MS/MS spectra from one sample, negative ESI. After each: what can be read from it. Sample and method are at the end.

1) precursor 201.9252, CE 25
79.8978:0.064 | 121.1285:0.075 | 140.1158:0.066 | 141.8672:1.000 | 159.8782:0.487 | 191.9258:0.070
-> Likely inorganic or metal-containing ion. Elutes at 0.2 min.

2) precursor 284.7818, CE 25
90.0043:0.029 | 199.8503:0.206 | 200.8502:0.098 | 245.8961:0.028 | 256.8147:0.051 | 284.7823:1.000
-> Likely inorganic or metal-containing ion. Elutes at 0.5 min.

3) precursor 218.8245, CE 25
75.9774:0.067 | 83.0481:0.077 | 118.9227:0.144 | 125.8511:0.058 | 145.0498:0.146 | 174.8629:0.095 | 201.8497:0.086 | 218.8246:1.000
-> Likely inorganic or metal-containing ion. Elutes at 0.6 min.

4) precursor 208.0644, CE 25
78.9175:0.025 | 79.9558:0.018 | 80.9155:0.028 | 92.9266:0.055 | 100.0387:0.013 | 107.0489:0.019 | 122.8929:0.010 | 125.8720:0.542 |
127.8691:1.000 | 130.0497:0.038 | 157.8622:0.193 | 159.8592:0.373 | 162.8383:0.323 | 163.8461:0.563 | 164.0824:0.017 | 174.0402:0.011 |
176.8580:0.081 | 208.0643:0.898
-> Likely inorganic or metal-containing ion. The spectrum may be mixed. Elutes at 0.7 min.

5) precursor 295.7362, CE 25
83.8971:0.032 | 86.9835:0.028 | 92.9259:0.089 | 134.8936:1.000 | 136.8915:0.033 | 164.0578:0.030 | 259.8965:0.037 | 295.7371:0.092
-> Likely inorganic or metal-containing ion. This scan alone may not settle the call. Elutes at 0.8 min.

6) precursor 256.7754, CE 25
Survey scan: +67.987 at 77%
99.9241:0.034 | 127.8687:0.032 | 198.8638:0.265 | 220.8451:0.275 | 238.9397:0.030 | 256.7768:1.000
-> Likely inorganic or metal-containing ion. Elutes at 0.8 min.

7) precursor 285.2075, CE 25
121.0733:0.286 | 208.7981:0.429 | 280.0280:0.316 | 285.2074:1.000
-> Tentative composition C16H29O4-. Elutes at 1.2 min.

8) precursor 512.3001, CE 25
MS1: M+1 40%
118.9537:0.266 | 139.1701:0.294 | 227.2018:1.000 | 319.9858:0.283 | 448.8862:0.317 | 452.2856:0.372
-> Composition C23H47NO9P-; not identified further. This scan alone may not settle the call. Elutes at 1.3 min.

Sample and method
Species: Homo sapiens
MS platform: Thermo Q Exactive Orbitrap
Method: negative ion mode
Strain: RCC4
Genotype: STBD1 knockdown (shSTBD1)
Material: renal cancer cells
Medium: DMEM with 10% fetal bovine serum
Extract: methanol-chloroform lipid extraction
Data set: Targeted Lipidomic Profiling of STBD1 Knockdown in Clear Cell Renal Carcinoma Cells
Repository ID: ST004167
